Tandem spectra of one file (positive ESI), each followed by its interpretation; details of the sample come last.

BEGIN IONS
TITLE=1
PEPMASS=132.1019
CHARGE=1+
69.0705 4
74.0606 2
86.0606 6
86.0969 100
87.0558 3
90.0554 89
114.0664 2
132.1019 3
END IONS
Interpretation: [M+H]+ of C6H13NO2; a weak lead is Leucine, CC(C)CC(N)C(=O)O or something close to it. Class: Carboxylic acids and derivatives. RT 22 s.
Fragment ions: 69.0705: C5H9+ (CH5NO2 lost) | 86.0606: C4H8NO+ (C2H6O lost) | 86.0969: C5H12N+ (CH2O2 lost) | 90.0554: C3H8NO2+ (C3H6 lost) | 132.1019: C6H14NO2+ (precursor)
Ranked candidates for C6H13NO2 [M+H]+: Leucine, CC(C)CC(N)C(=O)O, p=0.56 | Isoleucine, CCC(C)C(N)C(=O)O, p=0.06 | other, p=0.38

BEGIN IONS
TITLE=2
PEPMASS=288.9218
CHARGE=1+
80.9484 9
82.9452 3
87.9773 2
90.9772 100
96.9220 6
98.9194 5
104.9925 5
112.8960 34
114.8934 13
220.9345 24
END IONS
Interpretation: Reads as inorganic or metal-containing ion. RT 16 s.

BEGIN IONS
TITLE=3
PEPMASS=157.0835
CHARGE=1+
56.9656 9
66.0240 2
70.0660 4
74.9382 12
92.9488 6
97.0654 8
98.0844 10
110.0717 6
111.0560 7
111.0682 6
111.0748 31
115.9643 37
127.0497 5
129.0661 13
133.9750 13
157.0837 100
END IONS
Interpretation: Fragments with one fitting formula: 129.0661 C5H9N2O2+, 111.0560 C5H7N2O+, 110.0717 C5H8N3+. No formula scored well. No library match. RT 36 s.

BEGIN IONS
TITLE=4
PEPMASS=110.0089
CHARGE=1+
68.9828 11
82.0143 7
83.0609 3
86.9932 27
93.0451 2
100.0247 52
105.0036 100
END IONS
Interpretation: Likely magnesium adduct ion: MgC3H4NO2+. RT 15 s.

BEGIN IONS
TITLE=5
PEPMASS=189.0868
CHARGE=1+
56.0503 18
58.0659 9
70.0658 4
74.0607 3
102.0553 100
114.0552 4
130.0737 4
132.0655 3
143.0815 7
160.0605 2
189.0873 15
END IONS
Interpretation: Tentatively 2-[3-(carboxymethyl)imidazolidin-1-yl]acetic acid, O=C(O)CN1CCN(CC(=O)O)C1 (C7H12N2O4, [M+H]+). Class: Carboxylic acids and derivatives. RT 34 s.
Fragment ions: 56.0503: C3H6N+ (C4H7NO4 lost) | 58.0659: C3H8N+ (C4H5NO4 lost) | 102.0553: C4H8NO2+ (C3H5NO2 lost) | 143.0815: C6H11N2O2+ (CH2O2 lost) | 189.0873: C7H13N2O4+ (precursor)
Ranked candidates for C7H12N2O4 [M+H]+: 2-[3-(carboxymethyl)imidazolidin-1-yl]acetic acid, O=C(O)CN1CCN(CC(=O)O)C1, p=0.63 | other, p=0.37

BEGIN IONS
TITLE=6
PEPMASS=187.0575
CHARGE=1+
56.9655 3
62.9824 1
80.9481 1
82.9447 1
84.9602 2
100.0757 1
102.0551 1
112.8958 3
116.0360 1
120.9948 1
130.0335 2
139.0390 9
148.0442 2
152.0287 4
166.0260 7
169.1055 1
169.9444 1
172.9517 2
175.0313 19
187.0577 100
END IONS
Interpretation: No formula scored well. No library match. RT 18 s.

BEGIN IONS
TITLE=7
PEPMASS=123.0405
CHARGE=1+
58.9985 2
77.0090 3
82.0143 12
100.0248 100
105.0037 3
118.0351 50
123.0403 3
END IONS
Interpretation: Likely magnesium adduct ion: MgC4H7N2O+. RT 15 s.

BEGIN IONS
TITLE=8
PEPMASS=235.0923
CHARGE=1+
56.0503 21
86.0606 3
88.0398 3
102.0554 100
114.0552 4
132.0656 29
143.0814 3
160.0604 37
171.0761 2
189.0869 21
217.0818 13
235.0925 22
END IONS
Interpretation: [M+H]+ of C8H14N2O6, probably Ethylenediaminetriacetic acid, O=C(O)CNCCN(CC(=O)O)CC(=O)O. Class: Carboxylic acids and derivatives. RT 30 s.
Fragment ions: 56.0503: C3H6N+ (C5H9NO6 lost) | 102.0554: C4H8NO2+ (piece *CCNCC(=O)O) | 132.0656: C5H10NO3+ (C3H5NO3 lost) | 160.0604: C6H10NO4+ (piece *CCN(CC(=O)O)CC(=O)O) | 189.0869: C7H13N2O4+ (CH2O2 lost) | 217.0818: C8H13N2O5+ (H2O lost) | 235.0925: C8H15N2O6+ (precursor)
Ranked candidates for C8H14N2O6 [M+H]+: Ethylenediaminetriacetic acid, O=C(O)CNCCN(CC(=O)O)CC(=O)O, p=0.71 | other, p=0.29

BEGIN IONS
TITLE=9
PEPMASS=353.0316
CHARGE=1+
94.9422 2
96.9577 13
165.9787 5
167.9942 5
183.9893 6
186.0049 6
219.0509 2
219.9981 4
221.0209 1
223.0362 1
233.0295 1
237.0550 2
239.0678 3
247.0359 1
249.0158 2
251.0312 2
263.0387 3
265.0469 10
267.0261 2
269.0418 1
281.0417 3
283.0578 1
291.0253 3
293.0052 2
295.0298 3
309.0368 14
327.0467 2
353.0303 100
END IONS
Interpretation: Reads as metal adduct ion. RT 21 s.

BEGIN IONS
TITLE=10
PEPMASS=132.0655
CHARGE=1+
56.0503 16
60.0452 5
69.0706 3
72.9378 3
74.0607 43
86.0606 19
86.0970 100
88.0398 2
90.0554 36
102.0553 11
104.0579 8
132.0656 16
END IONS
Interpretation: The ion is C5H10NO3+. Class: Carboxylic acids and derivatives. May be an in-source fragment. RT 32 s.
Fragment ions: 56.0503: C3H6N+ (C2H4O3 lost) | 60.0452: C2H6NO+ (C3H4O2 lost) | 74.0607: C3H8NO+ (C2H2O2 lost) | 86.0606: C4H8NO+ (CH2O2 lost) | 90.0554: C3H8NO2+ (C2H2O lost) | 102.0553: C4H8NO2+ (CH2O lost) | 132.0656: C5H10NO3+ (precursor)

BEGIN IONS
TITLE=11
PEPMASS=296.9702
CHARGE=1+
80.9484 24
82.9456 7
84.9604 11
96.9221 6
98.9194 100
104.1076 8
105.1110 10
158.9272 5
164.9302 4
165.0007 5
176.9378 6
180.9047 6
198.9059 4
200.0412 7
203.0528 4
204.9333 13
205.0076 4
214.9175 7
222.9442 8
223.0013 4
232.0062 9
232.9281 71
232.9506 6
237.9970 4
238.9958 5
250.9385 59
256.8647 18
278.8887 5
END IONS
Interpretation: Reads as inorganic or metal-containing ion. RT 15 s.

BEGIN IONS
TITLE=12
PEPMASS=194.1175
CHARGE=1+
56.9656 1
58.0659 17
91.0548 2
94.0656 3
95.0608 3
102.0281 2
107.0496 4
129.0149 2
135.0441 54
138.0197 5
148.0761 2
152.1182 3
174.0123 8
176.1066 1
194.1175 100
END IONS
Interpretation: C11H16NO2+; most likely C11H16NO2 as [M]+. No structure assigned. RT 31 s.
Fragment ions: 58.0659: C3H8N+ (C8H8O2 lost) | 91.0548: C7H7+ (C4H9NO2 lost) | 94.0656: C6H8N+ (C5H8O2 lost) | 107.0496: C7H7O+ (C4H9NO lost) | 135.0441: C8H7O2+ (C3H9N lost) | 194.1175: C11H16NO2+ (precursor)
Ranked candidates for C11H16NO2 [M]+: (4-carboxyphenyl)methyl-trimethylazanium, C[N+](C)(C)Cc1ccc(C(=O)O)cc1, p=0.48 | (3-carboxyphenyl)methyl-trimethylazanium, C[N+](C)(C)Cc1cccc(C(=O)O)c1, p=0.03 | other, p=0.49

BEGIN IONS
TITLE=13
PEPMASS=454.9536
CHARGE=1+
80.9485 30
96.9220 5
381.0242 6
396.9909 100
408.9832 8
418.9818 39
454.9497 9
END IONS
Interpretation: Reads as inorganic or metal-containing ion. RT 22 s.

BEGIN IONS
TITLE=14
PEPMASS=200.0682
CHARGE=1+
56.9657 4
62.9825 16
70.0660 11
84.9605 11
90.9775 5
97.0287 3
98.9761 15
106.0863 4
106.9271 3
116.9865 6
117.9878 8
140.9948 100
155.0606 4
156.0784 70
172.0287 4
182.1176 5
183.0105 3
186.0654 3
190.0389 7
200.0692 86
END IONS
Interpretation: C7H15KNO3+; most likely C7H15NO3 as [M+K]+. No structure assigned. This ion alone may not settle the call. RT 19 s.
Fragment ions: 70.0660: C4H8N+ (C3H7KO3 lost) | 140.9948: C4H6KO3+ (C3H9N lost) | 156.0784: C6H15KNO+ (CO2 lost) | 200.0692: C7H15KNO3+ (precursor)

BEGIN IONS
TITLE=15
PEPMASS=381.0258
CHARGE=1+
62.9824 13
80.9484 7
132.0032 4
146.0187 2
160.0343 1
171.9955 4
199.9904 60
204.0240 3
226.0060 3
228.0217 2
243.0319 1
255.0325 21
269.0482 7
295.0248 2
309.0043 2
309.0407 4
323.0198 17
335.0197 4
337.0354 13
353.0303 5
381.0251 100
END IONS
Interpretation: Ion formula probably C14H10ClF4N2O4+. RT 19 s.

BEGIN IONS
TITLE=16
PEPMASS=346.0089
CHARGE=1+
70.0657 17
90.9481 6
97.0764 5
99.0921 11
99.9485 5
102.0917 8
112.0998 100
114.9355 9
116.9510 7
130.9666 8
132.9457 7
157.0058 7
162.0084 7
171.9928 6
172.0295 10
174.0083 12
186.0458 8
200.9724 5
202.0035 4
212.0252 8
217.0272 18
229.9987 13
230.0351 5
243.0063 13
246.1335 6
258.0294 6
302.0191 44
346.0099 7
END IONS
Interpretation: Likely iron adduct ion: FeC10H14N2O8+. This scan alone may not settle the call. RT 35 s.

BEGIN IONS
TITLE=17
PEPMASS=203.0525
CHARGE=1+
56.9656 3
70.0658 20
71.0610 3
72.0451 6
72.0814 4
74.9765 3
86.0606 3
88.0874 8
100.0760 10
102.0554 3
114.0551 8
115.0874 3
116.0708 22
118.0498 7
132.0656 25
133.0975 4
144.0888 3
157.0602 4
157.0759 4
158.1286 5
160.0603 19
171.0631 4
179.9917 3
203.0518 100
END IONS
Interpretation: No formula scored well. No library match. RT 36 s.

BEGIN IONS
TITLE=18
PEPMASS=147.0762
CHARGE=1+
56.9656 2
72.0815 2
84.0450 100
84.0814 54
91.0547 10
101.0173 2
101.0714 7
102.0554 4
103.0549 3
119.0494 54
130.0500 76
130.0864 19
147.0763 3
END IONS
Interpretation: [M+H]+ of C5H10N2O3, probably Glutamine, NC(=O)CCC(N)C(=O)O. Class: Carboxylic acids and derivatives. RT 30 s.
Fragment ions: 84.0450: C4H6NO+ (CH5NO2 lost) | 101.0714: C4H9N2O+ (CH2O2 lost) | 130.0500: C5H8NO3+ (NH3 lost) | 147.0763: C5H11N2O3+ (precursor)
Ranked candidates for C5H10N2O3 [M+H]+: Glutamine, NC(=O)CCC(N)C(=O)O, p=0.81 | other, p=0.19

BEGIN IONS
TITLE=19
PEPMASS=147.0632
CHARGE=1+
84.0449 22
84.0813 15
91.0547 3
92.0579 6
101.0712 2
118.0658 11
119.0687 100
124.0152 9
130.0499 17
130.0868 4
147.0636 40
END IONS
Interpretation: Mass differences fit CO to 119.0687. No formula scored well. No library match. RT 48 s.

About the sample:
Organism: Homo sapiens
Instrument: Q Exactive
Method: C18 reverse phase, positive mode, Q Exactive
Material: blood plasma
Extract: methanol-water (4:1)
Clinical group: healthy
Data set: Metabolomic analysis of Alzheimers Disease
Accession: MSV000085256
